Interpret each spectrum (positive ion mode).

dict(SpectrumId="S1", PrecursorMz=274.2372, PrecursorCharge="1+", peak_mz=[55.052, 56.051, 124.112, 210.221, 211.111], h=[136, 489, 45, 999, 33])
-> Best ion formula, uncertain: C15H32NO3+. Confidence 0.54. Eluted at 17.8 min.
Annotated peaks: m/z 56.051 C3H6N+; m/z 124.112 C8H14N+; m/z 210.221 C14H28N+

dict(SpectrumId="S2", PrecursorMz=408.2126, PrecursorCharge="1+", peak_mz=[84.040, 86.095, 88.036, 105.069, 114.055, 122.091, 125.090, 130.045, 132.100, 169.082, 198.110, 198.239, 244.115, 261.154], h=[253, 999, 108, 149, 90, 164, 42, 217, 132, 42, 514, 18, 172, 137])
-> C20H30N3O6+; most likely C20H29N3O6 as [M+H]+. No structure assigned. Confidence 0.81. Eluted at 18.1 min.
Annotated peaks: m/z 86.095 C5H12N+; m/z 105.069 C8H9+; m/z 114.055 C5H8NO2+; m/z 122.091 C3H12N3O2+; m/z 132.100 C6H14NO2+; m/z 169.082 C4H13N2O5+; m/z 244.115 C11H18NO5+
Structure candidates for C20H29N3O6 [M+H]+, most likely first: 0.07 CCC(C)C(NC(=O)CCC(N)C(=O)O)C(=O)NC(Cc1ccccc1)C(=O)O; 0.05 CC(C)CC(NC(=O)CCC(N)C(=O)O)C(=O)NC(Cc1ccccc1)C(=O)O (in silico); 0.88 none of these

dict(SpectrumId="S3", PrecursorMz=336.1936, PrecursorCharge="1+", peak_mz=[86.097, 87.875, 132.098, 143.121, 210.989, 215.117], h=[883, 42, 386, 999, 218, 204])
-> Composition C17H26N3O4+; not identified further. This scan alone may not settle the call. Eluted at 18.0 min.

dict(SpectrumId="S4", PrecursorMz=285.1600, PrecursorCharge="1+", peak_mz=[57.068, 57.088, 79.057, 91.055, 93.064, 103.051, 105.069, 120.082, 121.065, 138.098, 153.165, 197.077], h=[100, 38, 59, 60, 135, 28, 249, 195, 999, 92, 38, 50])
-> C17H21N2O2+; most likely C17H20N2O2 as [M+H]+. No structure assigned. Confidence 0.85. Eluted at 18.2 min.
Annotated peaks: m/z 91.055 C7H7+; m/z 93.064 C2H9N2O2+; m/z 105.069 C8H9+; m/z 120.082 C8H10N+; m/z 121.065 C8H9O+

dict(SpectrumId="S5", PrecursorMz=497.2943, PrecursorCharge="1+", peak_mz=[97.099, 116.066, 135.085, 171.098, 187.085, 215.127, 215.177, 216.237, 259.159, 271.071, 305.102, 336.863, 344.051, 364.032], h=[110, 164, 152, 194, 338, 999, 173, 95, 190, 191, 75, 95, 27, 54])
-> C23H45O11+; most likely C23H44O11 as [M+H]+. No structure assigned. This scan alone may not settle the call. Confidence 0.75. Eluted at 18.3 min.
Annotated peaks: m/z 97.099 C7H13+; m/z 215.127 C11H19O4+; m/z 215.177 C16H23+

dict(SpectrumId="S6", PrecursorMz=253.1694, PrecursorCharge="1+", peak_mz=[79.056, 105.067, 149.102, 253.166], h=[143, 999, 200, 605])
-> Best ion formula, uncertain: C17H21N2+. This scan alone may not settle the call. Some main peaks are unassigned, so the spectrum may be mixed. Eluted at 18.2 min.

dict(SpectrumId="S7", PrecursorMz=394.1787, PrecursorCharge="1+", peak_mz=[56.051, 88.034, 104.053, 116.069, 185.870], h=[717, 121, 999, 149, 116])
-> Small ions: 116.069 C5H10NO2+, 56.051 C3H6N+. No formula scored well. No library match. Eluted at 18.2 min.

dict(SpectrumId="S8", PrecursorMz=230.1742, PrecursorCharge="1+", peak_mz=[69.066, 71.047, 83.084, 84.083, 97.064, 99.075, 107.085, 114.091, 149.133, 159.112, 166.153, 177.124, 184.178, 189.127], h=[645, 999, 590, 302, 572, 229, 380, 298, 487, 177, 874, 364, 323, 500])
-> Best ion formula, uncertain: C12H24NO3+. Some main peaks are unassigned, so the spectrum may be mixed. Eluted at 18.0 min.

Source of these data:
Sample origin: Streptomyces sp.
Acquired on: 6530A Q-TOF LC/MS
Study design: Extracts of environmental Streptomyces and Nocardia actinobacterial isolates from Mexico were profiled by LC-MS/MS for natural products discovery. The design is a survey of isolates without treatment groups.
This injection: strain: KL118A; latitude and longitude as deposited: 18.06 N, 89.48 W
Project: Mexican Actinobacterial Isolates
